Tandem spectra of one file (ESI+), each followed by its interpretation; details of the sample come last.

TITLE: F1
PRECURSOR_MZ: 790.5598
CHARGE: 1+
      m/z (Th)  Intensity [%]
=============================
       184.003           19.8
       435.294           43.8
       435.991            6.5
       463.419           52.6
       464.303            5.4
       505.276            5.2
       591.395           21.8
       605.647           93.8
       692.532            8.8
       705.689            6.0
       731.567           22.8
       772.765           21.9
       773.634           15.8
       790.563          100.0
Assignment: The ion is C42H81NO10P+. A better scan would help confirm this. Eluted at 2163 s.

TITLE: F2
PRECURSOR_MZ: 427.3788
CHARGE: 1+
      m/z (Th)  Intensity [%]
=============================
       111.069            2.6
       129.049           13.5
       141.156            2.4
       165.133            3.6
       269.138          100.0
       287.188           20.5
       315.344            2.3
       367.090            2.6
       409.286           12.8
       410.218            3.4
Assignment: The ion is C26H51O4+. A better scan would help confirm this. Much of the strong signal is not assigned to this ion. Eluted at 2258 s.

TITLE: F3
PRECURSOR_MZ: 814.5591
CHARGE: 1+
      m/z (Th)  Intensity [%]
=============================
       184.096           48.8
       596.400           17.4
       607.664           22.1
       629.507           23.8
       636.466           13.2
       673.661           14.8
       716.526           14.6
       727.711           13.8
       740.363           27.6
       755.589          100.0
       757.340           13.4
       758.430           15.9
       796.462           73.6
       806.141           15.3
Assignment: Best ion formula, uncertain: C44H81NO10P+. Eluted at 2264 s.

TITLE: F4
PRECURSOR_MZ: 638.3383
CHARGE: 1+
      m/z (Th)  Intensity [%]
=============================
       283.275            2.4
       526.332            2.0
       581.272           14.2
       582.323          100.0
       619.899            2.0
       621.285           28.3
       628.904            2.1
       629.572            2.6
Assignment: Tentative formulas, best first: C29H52NO14+, score 0.10. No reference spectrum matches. Eluted at 2152 s.

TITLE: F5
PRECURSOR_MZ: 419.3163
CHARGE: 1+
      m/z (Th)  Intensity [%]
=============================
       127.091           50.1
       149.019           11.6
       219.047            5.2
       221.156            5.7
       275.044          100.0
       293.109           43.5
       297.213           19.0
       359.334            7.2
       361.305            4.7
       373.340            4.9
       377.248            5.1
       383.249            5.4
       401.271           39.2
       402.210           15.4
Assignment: The ion is C26H43O4+. A better scan would help confirm this. Much of the strong signal is not assigned to this ion. Eluted at 1911 s.

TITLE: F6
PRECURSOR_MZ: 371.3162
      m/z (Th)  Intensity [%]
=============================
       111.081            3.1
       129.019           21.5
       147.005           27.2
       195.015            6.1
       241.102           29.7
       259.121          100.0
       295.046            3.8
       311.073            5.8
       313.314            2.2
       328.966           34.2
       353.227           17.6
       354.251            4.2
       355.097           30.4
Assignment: The ion is C22H43O4+. A better scan would help confirm this. Much of the strong signal is not assigned to this ion. Eluted at 2139 s.

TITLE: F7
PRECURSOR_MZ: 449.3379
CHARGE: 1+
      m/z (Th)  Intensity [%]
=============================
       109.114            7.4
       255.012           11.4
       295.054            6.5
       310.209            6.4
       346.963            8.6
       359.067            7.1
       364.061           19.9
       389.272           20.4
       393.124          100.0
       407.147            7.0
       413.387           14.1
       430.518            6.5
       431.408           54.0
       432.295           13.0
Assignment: Best ion formula, uncertain: C26H45N2O4+. A better scan would help confirm this. Much of the strong signal is not assigned to this ion. Eluted at 1906 s.

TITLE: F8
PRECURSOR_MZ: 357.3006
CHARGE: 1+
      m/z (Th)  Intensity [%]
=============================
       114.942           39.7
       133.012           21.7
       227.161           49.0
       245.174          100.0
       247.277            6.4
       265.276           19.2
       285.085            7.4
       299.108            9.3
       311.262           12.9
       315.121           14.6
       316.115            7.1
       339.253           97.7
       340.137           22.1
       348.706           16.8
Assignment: Ion C21H41O4+, likely [M+H]+ of C21H40O4; structure open. Eluted at 1875 s.

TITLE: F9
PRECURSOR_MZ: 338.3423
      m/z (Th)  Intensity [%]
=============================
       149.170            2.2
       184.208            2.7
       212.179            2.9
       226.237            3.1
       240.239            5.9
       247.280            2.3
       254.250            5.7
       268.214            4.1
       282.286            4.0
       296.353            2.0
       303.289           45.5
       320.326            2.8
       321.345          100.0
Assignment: The ion is C22H44NO+. A better scan would help confirm this. Much of the strong signal is not assigned to this ion. Eluted at 2109 s.

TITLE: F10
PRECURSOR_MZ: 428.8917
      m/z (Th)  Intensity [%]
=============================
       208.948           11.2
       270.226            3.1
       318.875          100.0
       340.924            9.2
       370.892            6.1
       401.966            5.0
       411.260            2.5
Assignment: Reads as inorganic or metal-containing ion. Eluted at 1955 s.

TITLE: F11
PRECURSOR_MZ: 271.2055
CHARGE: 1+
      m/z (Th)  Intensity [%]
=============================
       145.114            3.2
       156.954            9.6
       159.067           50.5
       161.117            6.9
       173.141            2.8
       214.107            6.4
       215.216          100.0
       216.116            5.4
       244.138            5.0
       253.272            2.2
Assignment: No formula scored well. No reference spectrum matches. Eluted at 1995 s.

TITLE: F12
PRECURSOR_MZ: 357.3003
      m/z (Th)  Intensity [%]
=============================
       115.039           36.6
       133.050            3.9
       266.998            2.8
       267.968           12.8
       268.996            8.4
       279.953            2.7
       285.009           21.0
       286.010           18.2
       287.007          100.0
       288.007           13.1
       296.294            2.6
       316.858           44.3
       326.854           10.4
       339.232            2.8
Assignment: Best ion formula, uncertain: C21H41O4+. A better scan would help confirm this. Eluted at 2239 s.

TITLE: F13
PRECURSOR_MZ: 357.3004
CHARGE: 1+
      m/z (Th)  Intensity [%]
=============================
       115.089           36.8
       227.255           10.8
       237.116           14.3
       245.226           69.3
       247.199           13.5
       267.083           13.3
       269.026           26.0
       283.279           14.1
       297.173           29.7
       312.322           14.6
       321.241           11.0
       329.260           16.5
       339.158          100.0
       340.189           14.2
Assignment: Best ion formula, uncertain: C21H41O4+. Eluted at 2107 s.

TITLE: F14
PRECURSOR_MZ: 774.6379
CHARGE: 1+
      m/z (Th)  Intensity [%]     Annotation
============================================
       184.111          100.0     C13H14N+
       556.487            3.0
       589.574            2.6
       591.591            2.6
       617.587            2.5
       698.286            4.0
       714.962            5.5
       732.321            3.1
       752.481            2.7
       756.723           16.5
       757.546           16.7
Assignment: A weak lead: PC O-36:1, C44H88NO7P, [M+H]+. Eluted at 1969 s.

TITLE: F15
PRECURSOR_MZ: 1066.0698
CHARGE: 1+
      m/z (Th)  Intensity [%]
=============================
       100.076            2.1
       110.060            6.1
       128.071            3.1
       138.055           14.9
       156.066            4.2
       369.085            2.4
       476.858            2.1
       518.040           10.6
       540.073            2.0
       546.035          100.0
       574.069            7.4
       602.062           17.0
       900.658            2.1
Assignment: Small ions: 138.055 C7H8NO2+, 110.060 C6H8NO+. No formula scored well. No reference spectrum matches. Eluted at 1926 s.

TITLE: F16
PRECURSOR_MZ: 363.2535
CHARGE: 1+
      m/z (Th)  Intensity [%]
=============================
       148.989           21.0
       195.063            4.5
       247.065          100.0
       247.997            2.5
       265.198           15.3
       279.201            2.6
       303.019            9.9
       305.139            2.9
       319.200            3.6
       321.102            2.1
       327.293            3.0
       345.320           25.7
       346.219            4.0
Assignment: The ion is C22H35O4+. A better scan would help confirm this. Much of the strong signal is not assigned to this ion. Eluted at 1920 s.

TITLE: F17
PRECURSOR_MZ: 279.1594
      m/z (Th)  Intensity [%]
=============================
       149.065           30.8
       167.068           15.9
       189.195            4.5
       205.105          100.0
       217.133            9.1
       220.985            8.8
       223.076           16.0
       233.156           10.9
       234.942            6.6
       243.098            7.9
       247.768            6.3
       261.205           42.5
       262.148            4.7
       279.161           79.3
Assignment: The ion is C16H23O4+. A better scan would help confirm this. Much of the strong signal is not assigned to this ion. Eluted at 2124 s.

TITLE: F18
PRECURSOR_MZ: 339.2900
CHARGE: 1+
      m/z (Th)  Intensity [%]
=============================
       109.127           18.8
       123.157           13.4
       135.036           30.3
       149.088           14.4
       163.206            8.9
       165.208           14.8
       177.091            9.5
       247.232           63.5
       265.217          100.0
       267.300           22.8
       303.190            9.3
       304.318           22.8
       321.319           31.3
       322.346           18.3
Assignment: Best ion formula, uncertain: C21H39O3+. Eluted at 2272 s.

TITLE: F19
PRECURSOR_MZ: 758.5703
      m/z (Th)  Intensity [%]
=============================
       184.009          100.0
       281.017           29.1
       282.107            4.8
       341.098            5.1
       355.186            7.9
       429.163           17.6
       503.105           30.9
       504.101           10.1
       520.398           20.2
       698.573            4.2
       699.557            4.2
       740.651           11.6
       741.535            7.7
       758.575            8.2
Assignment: Best ion formula, uncertain: C42H81NO8P+. Eluted at 1921 s.

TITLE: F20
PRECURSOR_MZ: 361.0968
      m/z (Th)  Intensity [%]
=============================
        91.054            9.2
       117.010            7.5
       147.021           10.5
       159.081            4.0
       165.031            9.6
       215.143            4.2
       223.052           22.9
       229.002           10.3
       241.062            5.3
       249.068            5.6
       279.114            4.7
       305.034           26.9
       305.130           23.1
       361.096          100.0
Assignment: Reads as calcium adduct ion (CaC17H21O6+). Eluted at 2024 s.

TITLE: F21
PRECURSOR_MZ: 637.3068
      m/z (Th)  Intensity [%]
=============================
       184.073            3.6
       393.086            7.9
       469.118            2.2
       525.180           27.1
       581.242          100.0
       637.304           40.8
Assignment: Precursor loses C4H8 to 581.242. Tentative formulas, best first: C29H49O15+, score 0.88. If right, neutral C29H48O15, [M+H]+. If C29H49O15+: fragment formulas: 581.242 C25H41O15+, 525.180 C21H33O15+, 393.086 C11H21O15+. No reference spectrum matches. Eluted at 2153 s.

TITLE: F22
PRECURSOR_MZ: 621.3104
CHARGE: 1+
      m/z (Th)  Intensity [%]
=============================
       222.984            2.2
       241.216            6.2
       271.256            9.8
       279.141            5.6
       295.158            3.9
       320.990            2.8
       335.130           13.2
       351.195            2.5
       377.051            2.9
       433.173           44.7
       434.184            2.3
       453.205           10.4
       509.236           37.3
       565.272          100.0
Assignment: The ion is C33H51O7P2+. A better scan would help confirm this. Eluted at 2227 s.

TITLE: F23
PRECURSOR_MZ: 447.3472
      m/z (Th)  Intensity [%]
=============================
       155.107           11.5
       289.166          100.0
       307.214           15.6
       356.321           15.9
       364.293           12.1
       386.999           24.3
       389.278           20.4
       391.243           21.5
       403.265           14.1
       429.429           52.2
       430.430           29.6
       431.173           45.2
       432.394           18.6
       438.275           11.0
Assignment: Best ion formula, uncertain: C28H47O4+. Much of the strong signal is not assigned to this ion. Eluted at 2112 s.

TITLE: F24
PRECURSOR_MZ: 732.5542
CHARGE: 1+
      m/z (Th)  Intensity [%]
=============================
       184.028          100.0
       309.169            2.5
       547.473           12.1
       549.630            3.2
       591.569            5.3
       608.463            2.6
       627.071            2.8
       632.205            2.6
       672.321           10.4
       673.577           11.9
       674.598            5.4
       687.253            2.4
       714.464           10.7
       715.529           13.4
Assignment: Precursor loses NH3 to 715.529. Tentative formulas, best first: C40H79NO8P+, score 0.54. If right, neutral C40H78NO8P, [M+H]+. If C40H79NO8P+: fragment formulas: 715.529 C40H76O8P+, 591.569 C39H75O3+, 547.473 C35H63O4+. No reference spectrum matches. Eluted at 2156 s.

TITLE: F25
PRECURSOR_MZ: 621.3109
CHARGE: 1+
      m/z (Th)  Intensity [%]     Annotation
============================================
       215.163            2.9
       241.172            5.7
       271.169            9.1    C18H23O2+
       279.136            2.8
       335.125           12.3
       377.081            2.7
       433.156            7.5  C19H31O7P2+
       453.181            3.5
       509.205           26.6
       565.286          100.0 C30H47O6P2+ (C3H4O lost)
Assignment: Ion C33H51O7P2+, likely [M+H]+ of C33H50O7P2; structure open. A better scan would help confirm this. Eluted at 2160 s.
Structure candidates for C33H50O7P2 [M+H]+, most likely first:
CC(C)(C)c1ccc(OP2OCC3(CO2)COP(=O)(Oc2ccc(C(C)(C)C)cc2C(C)(C)C)OC3)c(C(C)(C)C)c1 (29%)
CC(C)(C)c1ccc(OP2(=O)OCC3(CO2)COP(=O)(c2ccc(C(C)(C)C)cc2C(C)(C)C)OC3)c(C(C)(C)C)c1 (in silico) (3%)
not listed (68%)

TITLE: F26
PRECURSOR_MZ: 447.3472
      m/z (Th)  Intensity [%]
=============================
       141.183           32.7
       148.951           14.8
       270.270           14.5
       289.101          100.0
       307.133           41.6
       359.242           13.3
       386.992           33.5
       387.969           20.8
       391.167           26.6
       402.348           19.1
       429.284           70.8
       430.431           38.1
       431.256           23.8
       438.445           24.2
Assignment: Best ion formula, uncertain: C28H47O4+. Much of the strong signal is not assigned to this ion. Eluted at 2244 s.

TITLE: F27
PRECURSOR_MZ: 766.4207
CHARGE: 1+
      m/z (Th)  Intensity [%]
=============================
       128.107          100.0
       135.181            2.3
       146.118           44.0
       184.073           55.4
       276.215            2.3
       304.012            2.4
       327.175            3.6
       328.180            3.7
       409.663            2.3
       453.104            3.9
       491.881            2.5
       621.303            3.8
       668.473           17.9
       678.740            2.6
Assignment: Small ions: 146.118 C7H16NO2+, 128.107 C7H14NO+. No formula scored well. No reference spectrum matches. Eluted at 2002 s.

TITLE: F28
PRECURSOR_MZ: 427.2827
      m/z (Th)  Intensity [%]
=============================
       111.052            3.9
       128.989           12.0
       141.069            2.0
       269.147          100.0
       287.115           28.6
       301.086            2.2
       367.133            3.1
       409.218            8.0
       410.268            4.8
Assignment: Best ion formula, uncertain: C25H40NaO4+. Another ion of the same compound would help confirm this. Much of the strong signal is not assigned to this ion. Eluted at 1902 s.

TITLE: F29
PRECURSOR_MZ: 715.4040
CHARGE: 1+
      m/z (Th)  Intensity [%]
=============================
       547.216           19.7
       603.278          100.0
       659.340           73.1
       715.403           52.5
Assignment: Precursor loses C4H8 to 659.340. Tentative formulas, best first: C33H64O14P+, score 0.35; C38H60NaO11+, score 0.22; C40H59O11+, score 0.19. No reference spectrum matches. Eluted at 1856 s.

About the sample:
Species: Homo sapiens
MS platform: LTQ Orbitrap Velos
Study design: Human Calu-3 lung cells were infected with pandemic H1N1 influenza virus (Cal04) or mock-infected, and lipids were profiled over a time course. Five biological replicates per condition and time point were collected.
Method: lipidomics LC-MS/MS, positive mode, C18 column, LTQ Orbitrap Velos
Strain: Calu-3
Extract: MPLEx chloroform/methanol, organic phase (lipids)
Material: cultured lung cells, lipid extract
Treatment: mock infection
Time: 12 h
Study: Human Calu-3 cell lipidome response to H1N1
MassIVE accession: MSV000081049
